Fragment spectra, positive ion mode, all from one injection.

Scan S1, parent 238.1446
91.0547[3] 108.0830[4] 109.0656[7][C7H9O+ loss of C6H11NO2] 119.0879[4] 121.0905[5] 136.1129[34][C9H14N+ loss of C4H6O3] 137.0970[6][C9H13O+ loss of C4H7NO2] 148.0764[21][C9H10NO+ loss of C4H10O2] 149.0826[3] 150.1284[6][C10H16N+ loss of C3H4O3] 162.0915[3] 166.0856[4] 178.1232[100][C11H16NO+ loss of C2H4O2] 179.1269[8] 238.1442[11][precursor]
ID: Ion C13H20NO3+, likely [M+H]+ of C13H19NO3; structure open. Retention time: 5.5 min.

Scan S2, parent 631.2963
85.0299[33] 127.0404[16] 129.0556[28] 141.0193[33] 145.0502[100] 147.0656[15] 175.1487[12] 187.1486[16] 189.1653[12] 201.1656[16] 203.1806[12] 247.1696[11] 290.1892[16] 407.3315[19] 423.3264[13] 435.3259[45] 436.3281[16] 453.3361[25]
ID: Fragments with one fitting formula: 141.0193 C6H5O4+, 129.0556 C6H9O3+. Retention time: 4.7 min.

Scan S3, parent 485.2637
95.0874[7] 109.1009[5][C8H13+] 133.1024[6][C10H13+] 135.1180[5][C10H15+] 148.9980[100][C2H7NaO4P+] 149.1339[5][C11H17+] 182.9758[5] 263.2364[5][C16H32NaO+] 337.2740[72] 338.2780[22] 485.2642[45][precursor]
ID: Tentatively CCCCCC=CCC=CCCCCCCCC(=O)OCC(O)COP(=O)(O)OCC or a related isomer (C23H43O7P, [M+Na]+). Class: Glycerophospholipids. Retention time: 7.4 min.
Structure candidates for C23H43O7P [M+Na]+, most likely first: CCCCCC=CCC=CCCCCCCCC(=O)OCC(O)COP(=O)(O)OCC: 0.35; CCCCCC=CCC=CCCCCCCCC(=O)OCC(O)COP(=O)(OC)OC (in silico): 0.07; something else: 0.58

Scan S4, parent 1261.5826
145.0501[81][C6H9O4+] 147.0654[10][C6H11O4+] 205.1590[11][C14H21O+] 247.1689[9] 395.2942[15][C27H39O2+] 407.3316[19][C29H43O+] 423.3260[23][C29H43O2+] 435.3261[70][C30H43O2+] 436.3299[21] 453.3371[100][C30H45O3+] 454.3403[32] 471.3477[11][C30H47O4+] 597.3780[29] 598.3813[11] 615.3890[17] 791.4204[17] 792.4252[9] 953.4738[10]
ID: Tentatively Ladyginoside D, CC1(C)CCC2(C(=O)OC3OC(COC4OC(CO)C(OC5OC(CO)C(O)C(O)C5O)C(O)C4O)C(O)C(O)C3O)CCC3(C)C(=CCC4C5(C)CCC(OC6OC(C(=O)O)C(OC7OC(CO)C(O)C(O)C7O)C(O)C6O)C(C)(CO)C5CCC43C)C2C1 or a related isomer (C60H96O30, [M+H-2H2O]+). Retention time: 4.7 min.

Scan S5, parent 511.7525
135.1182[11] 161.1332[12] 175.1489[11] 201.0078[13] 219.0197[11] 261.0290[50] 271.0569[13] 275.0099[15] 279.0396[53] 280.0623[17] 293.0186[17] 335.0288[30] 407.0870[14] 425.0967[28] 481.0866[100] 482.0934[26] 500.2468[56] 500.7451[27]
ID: Fragments with one fitting formula: 161.1332 C12H17+, 135.1182 C10H15+. Retention time: 5.8 min.

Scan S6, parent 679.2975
166.0876[34][C9H12NO2+] 204.0658[23][C11H10NO3+] 297.1248[14][C17H17N2O3+] 299.1398[13][C17H19N2O3+] 315.1327[15] 325.1182[39][C18H17N2O4+] 337.1190[96][C19H17N2O4+] 338.1228[21] 369.1467[14][C20H21N2O5+] 450.2038[14][C25H28N3O5+] 462.2020[14] 464.2178[42] 465.2210[13] 490.1975[100][C27H28N3O6+ loss of C8H15NO4] 491.2015[36] 522.2239[51][C28H32N3O7+ loss of C7H11NO3] 523.2283[17] 647.2708[22][C34H39N4O9+ loss of CH4O]
ID: Tentatively Hv-NCC-1, COC(=O)C1C(=O)c2c([nH]c(Cc3[nH]c(C=O)c(C)c3CCO)c2C)C1c1[nH]c(CC2NC(=O)C(C(O)CO)=C2C)c(C)c1CCC(=O)O (C35H42N4O10, [M+H]+). Retention time: 4.4 min.
Structure candidates for C35H42N4O10 [M+H]+, most likely first: Hv-NCC-1, COC(=O)C1C(=O)c2c([nH]c(Cc3[nH]c(C=O)c(C)c3CCO)c2C)C1c1[nH]c(CC2NC(=O)C(C(O)CO)=C2C)c(C)c1CCC(=O)O: 0.69; something else: 0.31

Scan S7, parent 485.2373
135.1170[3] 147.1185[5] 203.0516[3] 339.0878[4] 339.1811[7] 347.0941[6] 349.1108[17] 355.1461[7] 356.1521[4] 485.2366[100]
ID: Losses from the precursor: C6H10O4 to 339.1811. Fragments with one fitting formula: 135.1170 C10H15+. Retention time: 4.7 min.

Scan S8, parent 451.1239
109.1026[19][C8H13+] 121.0297[71][C7H5O2+] 153.0204[15] 155.1066[13][C9H15O2+] 163.0397[24][C9H7O3+] 165.0184[36][C8H5O4+] 195.0302[47][C9H7O5+] 219.0270[27] 261.0379[18] 287.0568[43][C15H11O6+ loss of C6H12O5] 299.0571[100][C16H11O6+ loss of C5H12O5] 313.0692[18] 325.0719[22][C18H13O6+ loss of C3H10O5] 329.0656[60][C17H13O7+ loss of C4H10O4] 330.0749[14][C17H14O7+•] 353.0652[24][C19H13O7+ loss of C2H10O4] 365.0633[16] 395.0804[15]
ID: Ion C21H23O11+, likely [M+H]+ of C21H22O11; structure open. Retention time: 3.9 min.

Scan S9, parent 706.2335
361.1103[13][C22H17O5+] 378.1351[34][C22H20NO5+] 379.1291[13][C18H21NO8+•] 396.1443[21][C22H22NO6+] 420.1459[25][C24H22NO6+] 440.1331[48][C20H24O11+•] 462.1561[24][C26H24NO7+] 480.1674[33][C26H26NO8+] 481.1608[15][C22H27NO11+•] 498.1765[89][C26H28NO9+] 499.1787[31] 516.1818[14][C30H28O8+•] 542.1671[66][C27H28NO11+ loss of C6H12O5] 543.1685[31] 560.1777[100][C27H30NO12+ loss of C6H10O4] 561.1802[36] 688.2256[17][C33H38NO15+ loss of H2O] 706.2364[89][precursor]
ID: Ion formula probably C33H40NO16+. Retention time: 4.2 min.

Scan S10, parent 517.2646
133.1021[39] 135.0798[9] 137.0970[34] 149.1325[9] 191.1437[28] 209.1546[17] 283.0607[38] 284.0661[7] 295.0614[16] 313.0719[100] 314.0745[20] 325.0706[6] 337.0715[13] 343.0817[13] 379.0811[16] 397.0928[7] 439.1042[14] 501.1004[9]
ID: Ion formula probably C25H41O11+. Much of the strong signal is not assigned to this ion. Retention time: 4.0 min.

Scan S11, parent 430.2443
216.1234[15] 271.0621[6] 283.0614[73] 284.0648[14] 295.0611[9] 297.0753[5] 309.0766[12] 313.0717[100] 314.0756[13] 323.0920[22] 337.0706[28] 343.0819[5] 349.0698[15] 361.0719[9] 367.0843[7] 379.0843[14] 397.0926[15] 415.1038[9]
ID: The ion is C21H36NO8+. This scan alone may not settle the call. Much of the strong signal is not assigned to this ion. Retention time: 3.9 min.

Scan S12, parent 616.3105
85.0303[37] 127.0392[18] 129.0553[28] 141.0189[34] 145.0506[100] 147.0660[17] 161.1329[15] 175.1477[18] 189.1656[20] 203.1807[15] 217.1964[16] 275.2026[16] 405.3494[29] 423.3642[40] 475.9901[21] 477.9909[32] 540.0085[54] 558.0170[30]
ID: Fragments with one fitting formula: 161.1329 C12H17+, 129.0553 C6H9O3+. Retention time: 5.3 min.

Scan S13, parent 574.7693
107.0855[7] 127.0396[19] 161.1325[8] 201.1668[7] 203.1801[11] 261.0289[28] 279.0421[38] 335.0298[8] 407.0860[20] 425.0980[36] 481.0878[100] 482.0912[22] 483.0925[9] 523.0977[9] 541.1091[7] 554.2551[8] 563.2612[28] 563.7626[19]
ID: Fragments with one fitting formula: 161.1325 C12H17+, 127.0396 C6H7O3+, 107.0855 C8H11+. Retention time: 6.1 min.

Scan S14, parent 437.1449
107.0502[100][C7H7O+] 108.0539[10] 181.0501[16][C9H9O4+] 193.0499[19][C10H9O4+] 205.0501[7][C11H9O4+] 207.0667[6][C11H11O4+] 211.0609[22][C10H11O5+] 235.0608[18][C12H11O5+] 247.0598[17] 259.0622[8][C14H11O5+ loss of C7H14O5] 284.0633[16] 287.0934[9][C16H15O5+ loss of C5H10O5] 299.0937[8][C17H15O5+ loss of C4H10O5] 314.0733[17] 317.1036[8][C17H17O6+ loss of C4H8O4] 338.0757[6] 353.1028[19][C20H17O6+ loss of CH8O4] 365.1008[11]
ID: [M+H]+ of C21H24O10; probably Nothofagin, O=C(CCc1ccc(O)cc1)c1c(O)cc(O)c(C2OC(CO)C(O)C(O)C2O)c1O or a near isomer. Retention time: 3.9 min.
Structure candidates for C21H24O10 [M+H]+, most likely first: Nothofagin, O=C(CCc1ccc(O)cc1)c1c(O)cc(O)c(C2OC(CO)C(O)C(O)C2O)c1O: 0.45; Phloridzin, O=C(CCc1ccc(O)cc1)c1c(O)cc(O)cc1OC1OC(CO)C(O)C(O)C1O: 0.03; something else: 0.52

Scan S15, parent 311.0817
92.0509[8] 108.0455[34][C6H6NO+] 127.0511[4] 141.0522[4] 154.0621[11][C6H8N3O2+ from *Nc1cc(OC)nc(OC)n1] 155.0694[9] 156.0120[36][C6H6NO2S+ from *S(=O)(=O)c1ccc(N)cc1] 156.0773[100][C6H10N3O2+ from *Nc1cc(OC)nc(OC)n1] 157.0491[4] 157.0811[6] 173.0597[7] 218.0241[9][C6H8N3O4S+ from *S(=O)(=O)Nc1cc(OC)nc(OC)n1] 230.0803[5] 245.1033[11][C12H13N4O2+ loss of H2O2S] 311.0813[18][precursor]
ID: Likely Sulfadimethoxine, COc1cc(NS(=O)(=O)c2ccc(N)cc2)nc(OC)n1 (C12H14N4O4S, [M+H]+). Retention time: 4.4 min.
Structure candidates for C12H14N4O4S [M+H]+, most likely first: Sulfadimethoxine, COc1cc(NS(=O)(=O)c2ccc(N)cc2)nc(OC)n1: 0.79; sulphamoprine, COc1cc(OC)nc(NS(=O)(=O)c2ccc(N)cc2)n1: 0.09; Sulfadoxine, COc1ncnc(NS(=O)(=O)c2ccc(N)cc2)c1OC: 0.05; something else: 0.07

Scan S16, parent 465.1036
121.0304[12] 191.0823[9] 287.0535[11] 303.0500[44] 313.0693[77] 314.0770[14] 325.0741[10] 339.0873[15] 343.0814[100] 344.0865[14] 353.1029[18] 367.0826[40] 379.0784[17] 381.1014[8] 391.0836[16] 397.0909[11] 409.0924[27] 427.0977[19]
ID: The ion is C21H21O12+. Retention time: 3.9 min.

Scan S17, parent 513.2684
98.9860[19] 127.0157[50] 133.1017[19][C10H13+] 135.1190[15] 149.0963[18][C10H13O+] 155.0120[36] 183.0428[99] 201.0544[50] 269.1772[100][C15H25O4+] 270.1822[16] 275.2004[35] 287.2009[37][C17H28NaO2+] 309.2061[21] 315.1996[30] 333.2070[63] 349.2373[27] 351.2182[24][C20H31O5+ loss of C4H11NaO5] 513.2665[40][precursor]
ID: Ion formula probably C24H42NaO10+. This scan alone may not settle the call. Retention time: 4.7 min.

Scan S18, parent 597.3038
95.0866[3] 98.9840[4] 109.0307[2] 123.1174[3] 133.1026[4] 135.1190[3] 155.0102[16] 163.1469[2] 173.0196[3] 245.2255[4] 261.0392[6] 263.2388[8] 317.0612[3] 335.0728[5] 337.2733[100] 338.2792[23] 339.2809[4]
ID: The ion is C27H50O12P+. This scan alone may not settle the call. Retention time: 6.6 min.

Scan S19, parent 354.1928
86.0983[44] 117.0701[28][C9H9+] 119.0854[11][C9H11+] 123.0439[11][C7H7O2+] 131.0872[33] 132.1025[18][C6H14NO2+] 133.1021[12][C10H13+] 135.0809[77][C9H11O+] 145.0659[13][C10H9O+] 149.0965[23][C10H13O+] 159.0815[42][C11H11O+ loss of C7H17NO5] 163.0761[52][C10H11O2+ loss of C8H17NO4] 177.0924[45][C11H13O2+ loss of C7H15NO4] 187.0764[18][C12H11O2+ loss of C6H17NO4] 205.0864[100][C12H13O3+ loss of C6H15NO3] 206.0880[14] 290.1768[21][C17H24NO3+ loss of CH2O2 + H2O] 308.1886[12][C17H26NO4+ loss of CH2O2]
ID: Ion C18H28NO6+, likely [M+H]+ of C18H27NO6; structure open. Retention time: 4.3 min.

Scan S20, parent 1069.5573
127.0397[8][C6H7O3+] 129.0555[5][C6H9O3+] 141.0185[7][C6H5O4+] 145.0501[25][C6H9O4+] 147.0658[7][C6H11O4+] 203.1804[5][C15H23+] 217.1961[8][C16H25+] 365.3206[5][C27H41+] 405.3525[23][C30H45+] 406.3558[7] 423.3630[100][C30H47O+] 424.3664[34] 425.3701[5] 441.3736[7][C30H49O2+] 567.4053[13] 568.4083[5] 581.3842[6] 599.3953[9][C36H55O7+]
ID: [M+H]+ of C54H84O21; probably Soyasaponin bg, CC1=C(O)C(=O)CC(OC2CC(C)(C)CC3C4=CCC5C6(C)CCC(OC7OC(C(=O)O)C(O)C(O)C7OC7OC(CO)C(O)C(O)C7OC7OC(C)C(O)C(O)C7O)C(C)(CO)C6CCC5(C)C4(C)CCC23C)O1 or a near isomer. Retention time: 6.1 min.
Structure candidates for C54H84O21 [M+H]+, most likely first: Soyasaponin bg, CC1=C(O)C(=O)CC(OC2CC(C)(C)CC3C4=CCC5C6(C)CCC(OC7OC(C(=O)O)C(O)C(O)C7OC7OC(CO)C(O)C(O)C7OC7OC(C)C(O)C(O)C7O)C(C)(CO)C6CCC5(C)C4(C)CCC23C)O1: 0.72; something else: 0.28

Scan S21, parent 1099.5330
127.0399[17][C6H7O3+] 129.0552[13][C6H9O3+] 141.0186[13][C6H5O4+] 145.0499[54][C6H9O4+] 147.0657[17][C6H11O4+] 163.0603[10][C6H11O5+] 205.1602[15][C14H21O+] 247.1712[10][C16H23O2+] 395.2952[13][C27H39O2+] 407.3331[14][C29H43O+] 423.3600[21] 435.3267[62][C30H43O2+] 436.3294[16] 453.3371[100][C30H45O3+] 454.3392[31] 579.3721[10] 597.3788[40] 598.3821[17]
ID: Ion formula probably C54H83O23+. Retention time: 5.3 min.

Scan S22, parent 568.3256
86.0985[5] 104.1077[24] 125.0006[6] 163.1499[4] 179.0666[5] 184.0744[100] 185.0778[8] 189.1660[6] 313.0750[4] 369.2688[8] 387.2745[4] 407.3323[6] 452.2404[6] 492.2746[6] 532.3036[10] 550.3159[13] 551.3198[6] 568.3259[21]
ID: Losses from the precursor: H2O to 550.3159. Fragments with one fitting formula: 104.1077 C5H14NO+. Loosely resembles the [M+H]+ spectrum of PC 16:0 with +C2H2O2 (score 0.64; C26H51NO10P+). Retention time: 4.4 min.

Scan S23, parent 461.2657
79.0563[9] 81.0719[5] 93.0726[10] 95.0871[12] 98.9854[41][H4O4P+] 107.0862[17][C8H11+] 109.1010[10][C8H13+] 121.1037[9] 127.0162[29][C2H8O4P+] 133.1013[7][C10H13+] 135.1166[8][C10H15+] 155.0102[78][C3H8O5P+] 156.0145[6] 183.0427[49][C5H12O5P+] 201.0545[21][C12H9O3+] 261.2235[11][C18H29O+] 335.2580[100][C21H35O3+ loss of C2H7O4P] 336.2616[26]
ID: Tentatively CCC=CCC=CCC=CCCCCCCCC(=O)OCC(O)COP(=O)(O)OCC or a related isomer (C23H41O7P, [M+H]+). Retention time: 7.1 min.
Structure candidates for C23H41O7P [M+H]+, most likely first: CCC=CCC=CCC=CCCCCCCCC(=O)OCC(O)COP(=O)(O)OCC: 0.43; CCC=CCC=CCC=CCCCCCCCC(=O)OC(CO)COP(=O)(O)OCC (in silico): 0.04; something else: 0.53

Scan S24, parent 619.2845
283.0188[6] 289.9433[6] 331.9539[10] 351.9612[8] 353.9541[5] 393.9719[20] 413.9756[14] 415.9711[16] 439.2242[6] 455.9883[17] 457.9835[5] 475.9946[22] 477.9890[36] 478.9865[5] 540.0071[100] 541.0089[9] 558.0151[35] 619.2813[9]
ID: The ion is C27H49NaO12P+. This scan alone may not settle the call. Much of the strong signal is not assigned to this ion. Retention time: 6.6 min.

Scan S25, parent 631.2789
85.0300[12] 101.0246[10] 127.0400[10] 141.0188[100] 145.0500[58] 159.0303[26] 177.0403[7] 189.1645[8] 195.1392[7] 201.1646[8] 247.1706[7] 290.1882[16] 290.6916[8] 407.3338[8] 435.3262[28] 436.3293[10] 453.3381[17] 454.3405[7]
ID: Fragments with one fitting formula: 127.0400 C6H7O3+, 101.0246 C4H5O3+. Retention time: 4.6 min.

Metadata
Source given for the study: food metagenome
MS platform: maXis
Extract: ethanol-water
Material: food
Method: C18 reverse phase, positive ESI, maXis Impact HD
Title: GFOP - Food - Plate1-26;28
